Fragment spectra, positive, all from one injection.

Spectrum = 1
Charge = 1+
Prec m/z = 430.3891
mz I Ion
311.2936 1000 C20H39O2+
312.2968 301
313.2998 21
430.3877 146 precursor
ID: Tentatively bis(2-hydroxyethyl)-methyl-(2-octadecanoyloxyethyl)azanium, CCCCCCCCCCCCCCCCCC(=O)OCC[N+](C)(CCO)CCO or a related isomer (C25H52NO4, [M]+). Observed at 9.6 min.
Chance of each structure: bis(2-hydroxyethyl)-methyl-(2-octadecanoyloxyethyl)azanium, CCCCCCCCCCCCCCCCCC(=O)OCC[N+](C)(CCO)CCO as [M]+ 0.62; 2-(2-prop-2-enoxyethoxy)ethyl octadecanoate, C=CCOCCOCCOC(=O)CCCCCCCCCCCCCCCCC as [M+NH4]+ 0.04; 2-[2-[2-(methylamino)ethoxy]ethoxy]ethyl octadecanoate, CCCCCCCCCCCCCCCCCC(=O)OCCOCCOCCNC as [M+H]+ 0.03; other 0.31

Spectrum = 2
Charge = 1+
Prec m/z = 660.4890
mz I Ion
57.0697 120 C4H9+
63.9657 33
67.8867 32
71.0849 249 C5H11+
85.1003 113 C6H13+
87.0432 129 C4H7O2+
89.0590 1000 C4H9O2+
97.1004 38
107.0693 53 C4H11O3+
117.0900 108 C6H13O2+
132.9819 35
133.0851 935 C6H13O3+
140.1595 31
177.1108 217 C8H17O4+
268.3196 39
332.3277 64
482.4580 37
536.4954 39
ID: Tentatively CCCCCCCCCCOCCOCCOCCOCCOCCOCCOCCOCCOCCOCCOCCO or a related isomer (C32H66O12, [M+NH4]+). Likely class: Organooxygen compounds. Observed at 9.4 min.
Chance of each structure for C32H66O12 [M+NH4]+: CCCCCCCCCCOCCOCCOCCOCCOCCOCCOCCOCCOCCOCCOCCO 0.60; other 0.40

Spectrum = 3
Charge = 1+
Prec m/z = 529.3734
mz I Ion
57.0695 69 C4H9+
71.0851 284 C5H11+
85.1006 225 C6H13+
87.0436 91 C4H7O2+
89.0592 1000
107.0697 91 C4H11O3+
121.0643 546 C8H9O+
133.0854 799
135.0799 40
147.0799 206 C10H11O+
149.0954 80 C10H13O+
163.1115 77 C11H15O+
165.0904 394 C10H13O2+
177.1117 103
209.1166 96 C12H17O3+
247.2049 789 C17H27O+
291.2310 623 C19H31O2+
529.3702 57 precursor
ID: Ion C29H53O8+, likely [M+H]+ of C29H52O8; structure open. Observed at 9.9 min.
Chance of each structure for C29H52O8 [M+H]+: CCCCCCCCCc1ccc(OCCOCCOCCOCCOCCOCCOCCO)cc1 0.22; CCCCCCC(C)(C)c1ccc(OCCOCCOCCOCCOCCOCCOCCO)cc1 0.15; other 0.63

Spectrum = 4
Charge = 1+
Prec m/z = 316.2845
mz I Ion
70.0647 35
88.0752 696 C4H10NO+
89.0784 30
106.0857 1000 C4H12NO2+
107.0889 44
255.2313 413 C16H31O2+ (loss of C2H7NO)
256.2347 72
298.2734 35
316.2838 203 precursor
ID: Likely N,N-bis(2-hydroxyethyl)tetradecanamide, CCCCCCCCCCCCCC(=O)N(CCO)CCO or a close isomer (C18H37NO3, [M+H]+). Likely class: Fatty Acyls. Observed at 9.4 min.
Chance of each structure for C18H37NO3 [M+H]+: N,N-bis(2-hydroxyethyl)tetradecanamide, CCCCCCCCCCCCCC(=O)N(CCO)CCO 0.73; other 0.27

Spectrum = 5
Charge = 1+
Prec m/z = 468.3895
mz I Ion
57.0696 86 C4H9+
71.0851 165 C5H11+
85.1007 211 C6H13+
87.0438 33
89.0592 1000
97.1007 33
99.1166 34
107.0696 83 C4H11O3+
113.1319 40
117.0906 45 C6H13O2+
133.0854 839
151.0961 35
169.1955 34
177.1113 232
195.1218 37
239.1489 46
257.2473 63
283.1741 104 C12H27O7+
ID: Tentatively Hexaethylene glycol monododecyl ether, CCCCCCCCCCCCOCCOCCOCCOCCOCCOCCO or a related isomer (C24H50O7, [M+NH4]+). Likely class: Organooxygen compounds. Observed at 9.6 min.
Chance of each structure for C24H50O7 [M+NH4]+: Hexaethylene glycol monododecyl ether, CCCCCCCCCCCCOCCOCCOCCOCCOCCOCCO 0.56; other 0.44

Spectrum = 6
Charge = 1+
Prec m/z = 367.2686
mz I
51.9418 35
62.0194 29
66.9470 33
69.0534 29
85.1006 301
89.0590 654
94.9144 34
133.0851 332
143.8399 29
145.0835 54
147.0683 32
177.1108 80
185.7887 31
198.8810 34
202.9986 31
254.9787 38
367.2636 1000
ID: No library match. Formula candidates: C18H39O7+ 0.85. If right, neutral C18H38O7, [M+H]+. Assuming C18H39O7+: assigned ions: 177.1108 C8H17O4+, 133.0851 C6H13O3+, 89.0590 C4H9O2+, 85.1006 C6H13+. Observed at 7.2 min.

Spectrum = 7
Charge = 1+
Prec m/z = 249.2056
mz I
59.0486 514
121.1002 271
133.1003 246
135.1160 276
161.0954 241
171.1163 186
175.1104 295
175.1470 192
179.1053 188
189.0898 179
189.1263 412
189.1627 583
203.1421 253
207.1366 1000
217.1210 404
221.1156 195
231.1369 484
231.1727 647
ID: Tentative composition C13H29O4+. This spectrum alone may not be enough to confirm it. Observed at 7.3 min.

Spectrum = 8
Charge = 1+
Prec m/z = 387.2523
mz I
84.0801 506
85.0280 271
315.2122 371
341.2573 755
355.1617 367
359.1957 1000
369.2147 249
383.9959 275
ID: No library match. Formula: undetermined. Fragments with one fitting formula: 85.0280 C4H5O2+, 84.0801 C5H10N+. Possible markers: 84.0801 (lysine or pipecolate immonium). Observed at 7.8 min.

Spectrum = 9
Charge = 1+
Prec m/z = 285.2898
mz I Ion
240.2317 1000 C15H30NO+ (loss of C2H7N)
241.2349 163
285.2894 825 precursor
ID: Ion C17H37N2O+, likely [M+H]+ of C17H36N2O; structure open. Observed at 8.3 min.
Chance of each structure for C17H36N2O [M+H]+: N-[3-(Dimethylamino)propyl]dodecanamide, CCCCCCCCCCCC(=O)NCCCN(C)C 0.28; N-[2-(dimethylamino)ethyl]tridecanamide, CCCCCCCCCCCCC(=O)NCCN(C)C 0.06; N-[3-(ethylamino)propyl]dodecanamide, CCCCCCCCCCCC(=O)NCCCNCC 0.04; other 0.62

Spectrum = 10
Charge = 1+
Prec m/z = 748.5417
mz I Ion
57.0700 48 C4H9+
71.0850 160 C5H11+
73.0643 56 C4H9O+
83.0853 23
85.1005 213 C6H13+
87.0434 109 C4H7O2+
89.0590 1000 C4H9O2+
99.1169 41 C7H15+
107.0694 89 C4H11O3+
117.0904 114 C6H13O2+
130.0859 33
131.0695 56 C6H11O3+
133.0851 782 C6H13O3+
141.1636 33
151.0963 24
177.1114 189 C8H17O4+
229.2155 25
ID: Tentatively CCCCCCCCCCOCCOCCOCCOCCOCCOCCOCCOCCOCCOCCOCCOCCOCCO or a related isomer (C36H74O14, [M+NH4]+). Likely class: Organooxygen compounds. Observed at 9.4 min.
Chance of each structure for C36H74O14 [M+NH4]+: CCCCCCCCCCOCCOCCOCCOCCOCCOCCOCCOCCOCCOCCOCCOCCOCCO 0.60; other 0.40

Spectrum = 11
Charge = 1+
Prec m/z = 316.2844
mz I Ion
98.0958 281 C6H12N+
116.1064 803 C6H14NO+
134.1169 1000 C6H16NO2+
241.2153 210 C15H29O2+ (loss of C3H9NO)
284.1635 24
298.2731 803 C18H36NO2+ (loss of H2O)
298.3068 53
316.2820 149 precursor
ID: Likely N,N-bis(2-hydroxypropyl)dodecanamide, CCCCCCCCCCCC(=O)N(CC(C)O)CC(C)O or a close isomer (C18H37NO3, [M+H]+). Likely class: Fatty Acyls. Observed at 9.2 min.
Chance of each structure for C18H37NO3 [M+H]+: N,N-bis(2-hydroxypropyl)dodecanamide, CCCCCCCCCCCC(=O)N(CC(C)O)CC(C)O 0.76; other 0.24

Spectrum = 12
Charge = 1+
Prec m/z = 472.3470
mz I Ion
69.0697 31
73.0646 36
85.1005 367 C6H13+
87.0434 25
89.0589 1000 C4H9O2+
107.0696 97 C4H11O3+
117.0903 70 C6H13O2+
129.1268 76 C8H17O+
133.0851 761 C6H13O3+
135.1012 27
173.1527 166 C10H21O2+
177.1110 219 C8H17O4+
217.1785 61 C12H25O3+
221.1377 25
427.6844 24
ID: Tentatively CCCCCCOCCOCCOCCOCCOCCOCCOCCOCCO (C22H46O9, [M+NH4]+). Likely class: Organooxygen compounds. Observed at 7.3 min.
Chance of each structure for C22H46O9 [M+NH4]+: CCCCCCOCCOCCOCCOCCOCCOCCOCCOCCO 0.59; CCC(C)CCOCCOCCOCCOCCOCCOCCOCCOCCO 0.08; other 0.33

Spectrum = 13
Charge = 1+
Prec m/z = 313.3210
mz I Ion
268.2628 1000 C17H34NO+ (loss of C2H7N)
269.2660 180
313.3205 951 precursor
ID: Likely N-[3-(dimethylamino)propyl]tetradecanamide, CCCCCCCCCCCCCC(=O)NCCCN(C)C or a close isomer (C19H40N2O, [M+H]+). Likely class: Fatty Acyls. Observed at 8.9 min.
Chance of each structure for C19H40N2O [M+H]+: N-[3-(dimethylamino)propyl]tetradecanamide, CCCCCCCCCCCCCC(=O)NCCCN(C)C 0.81; other 0.19

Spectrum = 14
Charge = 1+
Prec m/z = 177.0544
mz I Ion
149.0226 1000 C8H5O3+ (loss of C2H4)
167.0331 23
177.0542 41 precursor
ID: Tentatively Monoethyl phthalate, CCOC(=O)c1ccccc1C(=O)O (C10H10O4, [M+H-H2O]+). Observed at 7.8 min.
Chance of each structure for C10H10O4 [M+H-H2O]+: Monoethyl phthalate, CCOC(=O)c1ccccc1C(=O)O 0.63; other 0.37

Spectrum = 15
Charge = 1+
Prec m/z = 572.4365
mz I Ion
57.0700 53 C4H9+
71.0850 149 C5H11+
73.0646 53 C4H9O+
83.0853 34
85.1005 267 C6H13+
87.0437 48 C4H7O2+
89.0590 1000 C4H9O2+
99.1162 52 C7H15+
107.0693 91 C4H11O3+
117.0902 78 C6H13O2+
130.0860 47
133.0852 912 C6H13O3+
141.1635 49 C10H21+
177.1114 173 C8H17O4+
185.1899 43 C12H25O+
229.2158 41 C14H29O2+
239.1483 21
273.2410 23
ID: Tentatively CCCCCCCCCCOCCOCCOCCOCCOCCOCCOCCOCCOCCO or a related isomer (C28H58O10, [M+NH4]+). Likely class: Organooxygen compounds. Observed at 9.4 min.
Chance of each structure for C28H58O10 [M+NH4]+: CCCCCCCCCCOCCOCCOCCOCCOCCOCCOCCOCCOCCO 0.53; CC(C)CCCCCCCOCCOCCOCCOCCOCCOCCOCCOCCOCCO 0.04; other 0.43

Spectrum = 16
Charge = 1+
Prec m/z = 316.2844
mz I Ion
70.0647 47 C4H8N+
88.0751 1000 C4H10NO+
89.0782 50
106.0856 271 C4H12NO2+
255.2311 612 C16H31O2+ (loss of C2H7NO)
256.2345 125
316.2837 301 precursor
ID: Likely N,N-bis(2-hydroxyethyl)tetradecanamide, CCCCCCCCCCCCCC(=O)N(CCO)CCO or a close isomer (C18H37NO3, [M+H]+). Likely class: Fatty Acyls. Observed at 8.9 min.
Chance of each structure for C18H37NO3 [M+H]+: N,N-bis(2-hydroxyethyl)tetradecanamide, CCCCCCCCCCCCCC(=O)N(CCO)CCO 0.72; other 0.28

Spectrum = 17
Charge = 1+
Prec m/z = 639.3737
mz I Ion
151.2004 79
191.1174 82 C11H15N2O+
239.8183 130
246.1387 80
261.1581 461 C15H21N2O2+
319.1988 170
334.2590 85
348.2041 170
357.1772 524 C17H27NO7+•
358.1871 603 C20H26N2O4+•
373.2094 176 C21H29N2O4+
391.2204 375 C21H31N2O5+
406.2424 431
482.2620 1000 C27H36N3O5+
498.2917 176
507.2996 137 C34H39N2O2+
514.2367 232
607.3415 198
ID: Tentative composition C35H51N4O7+. A better scan would help confirm this. Observed at 7.2 min.

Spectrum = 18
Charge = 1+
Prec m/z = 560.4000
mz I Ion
69.0695 30
73.0641 52 C4H9O+
85.1006 397 C6H13+
87.0436 84 C4H7O2+
89.0591 1000 C4H9O2+
107.0692 62 C4H11O3+
117.0905 86 C6H13O2+
129.1266 85 C8H17O+
131.0694 37
133.0852 687 C6H13O3+
173.1524 109 C10H21O2+
177.1113 202 C8H17O4+
217.1781 41 C12H25O3+
228.2257 36
318.1133 21
372.7598 22
ID: Tentatively CCCCCCOCCOCCOCCOCCOCCOCCOCCOCCOCCOCCO (C26H54O11, [M+NH4]+). Likely class: Organooxygen compounds. Observed at 7.5 min.
Chance of each structure for C26H54O11 [M+NH4]+: CCCCCCOCCOCCOCCOCCOCCOCCOCCOCCOCCOCCO 0.52; CCC(C)CCOCCOCCOCCOCCOCCOCCOCCOCCOCCOCCO (in silico) 0.03; other 0.45

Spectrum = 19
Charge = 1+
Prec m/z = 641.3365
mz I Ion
126.0907 60 C7H12NO+
150.0904 249 C9H12NO+
166.0670 138 C9H12NS+
182.0629 75 C9H12NOS+
182.1174 90 C10H16NO2+
194.1171 54 C11H16NO2+
210.0573 141 C10H12NO2S+
224.0729 539 C11H14NO2S+
233.1631 49 C14H21N2O+
275.1742 667 C16H23N2O2+
291.1519 60 C16H23N2OS+
293.1855 112 C16H25N2O3+
307.1461 225
335.1406 207
349.1563 1000
ID: Tentative composition C34H49N4O6S+. Observed at 7.8 min.

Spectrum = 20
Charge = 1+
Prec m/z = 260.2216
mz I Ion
70.0646 42 C4H8N+
88.0751 863 C4H10NO+
89.0783 27
106.0856 1000 C4H12NO2+ from *N(CCO)CCO
107.0888 37
199.1685 627 C12H23O2+ (loss of C2H7NO)
200.1719 59
242.2106 45 C14H28NO2+ (loss of H2O)
260.2211 320 precursor
ID: Likely N,N-bis(2-hydroxyethyl)decanamide, CCCCCCCCCC(=O)N(CCO)CCO (C14H29NO3, [M+H]+). Likely class: Fatty Acyls. Observed at 7.3 min.
Chance of each structure for C14H29NO3 [M+H]+: N,N-bis(2-hydroxyethyl)decanamide, CCCCCCCCCC(=O)N(CCO)CCO 0.77; other 0.23

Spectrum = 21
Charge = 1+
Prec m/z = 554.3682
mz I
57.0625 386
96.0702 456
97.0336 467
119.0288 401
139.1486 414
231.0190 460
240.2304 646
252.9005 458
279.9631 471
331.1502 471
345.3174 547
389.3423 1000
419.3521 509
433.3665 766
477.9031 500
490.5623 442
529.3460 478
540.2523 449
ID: Tentative composition C30H52NO8+. A better scan would help confirm this. Observed at 8.4 min.

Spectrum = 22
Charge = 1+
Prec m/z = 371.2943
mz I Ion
135.1125 79
147.1125 69
149.1280 92
161.1283 76
163.1436 61
175.1438 59
201.1629 77 C15H21+
215.1785 145 C16H23+
229.1938 65 C17H25+
235.1684 85 C15H23O2+
243.2094 68 C18H27+
249.1838 78 C16H25O2+
261.1839 161 C17H25O2+
275.1993 157 C18H27O2+ (loss of C7H12)
325.3281 193
326.3313 336
339.2664 76 C24H35O+ (loss of CH4O)
371.2940 1000 precursor
ID: The ion is C25H39O2+. Likely class: Steroids and steroid derivatives. Observed at 9.6 min.

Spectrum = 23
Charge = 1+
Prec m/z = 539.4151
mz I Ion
57.0694 106 C4H9+
69.0696 24
71.0850 200 C5H11+
73.0643 38
83.0850 22
85.1006 172 C6H13+
87.0433 57 C4H7O2+
89.0591 1000 C4H9O2+
97.1007 32
99.1161 21
107.0697 84 C4H11O3+
111.1163 27
117.0903 61 C6H13O2+
130.0851 36
133.0852 598 C6H13O3+
177.1115 130 C8H17O4+
ID: Likely Octaethylene glycol monododecyl ether, CCCCCCCCCCCCOCCOCCOCCOCCOCCOCCOCCOCCO or a close isomer (C28H58O9, [M+H]+). Likely class: Organooxygen compounds. Observed at 9.9 min.
Chance of each structure for C28H58O9 [M+H]+: Octaethylene glycol monododecyl ether, CCCCCCCCCCCCOCCOCCOCCOCCOCCOCCOCCOCCO 0.71; other 0.29

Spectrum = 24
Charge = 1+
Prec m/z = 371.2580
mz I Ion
97.0644 23 C6H9O+
135.1165 21 C10H15+
147.0801 18
149.0957 19 C10H13O+
153.0906 19 C9H13O2+
161.0957 53 C11H13O+
163.1114 25 C11H15O+
173.0957 20 C12H13O+
175.1114 42 C12H15O+
199.1476 21 C15H19+
217.1583 49 C15H21O+
235.1688 456 C15H23O2+
236.1721 75
313.2156 19 C21H29O2+ (loss of C3H6O)
335.2364 48
353.2470 116
354.2501 35
371.2573 1000 precursor
ID: Likely 3-oxochola-4,6-dien-24-oate, CC(CCC(=O)O)C1CCC2C3C=CC4=CC(=O)CCC4(C)C3CCC12C (C24H34O3, [M+H]+). Likely class: Steroids and steroid derivatives. Observed at 9.3 min.
Chance of each structure for C24H34O3 [M+H]+: 3-oxochola-4,6-dien-24-oate, CC(CCC(=O)O)C1CCC2C3C=CC4=CC(=O)CCC4(C)C3CCC12C 0.83; C=CCC1CC2=CC(=O)CCC2(C)C2CCC3(C)C(CC(=O)O)CCC3C12 0.03; other 0.14

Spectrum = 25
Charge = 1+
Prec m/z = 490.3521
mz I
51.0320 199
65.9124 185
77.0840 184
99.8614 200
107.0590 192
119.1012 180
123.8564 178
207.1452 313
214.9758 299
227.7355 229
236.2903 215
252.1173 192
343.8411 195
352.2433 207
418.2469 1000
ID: The ion is C29H48NO5+. A better scan would help confirm this. Observed at 7.7 min.

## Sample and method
Source given for the study: environmental samples
MS platform: LTQ Orbitrap Elite
Run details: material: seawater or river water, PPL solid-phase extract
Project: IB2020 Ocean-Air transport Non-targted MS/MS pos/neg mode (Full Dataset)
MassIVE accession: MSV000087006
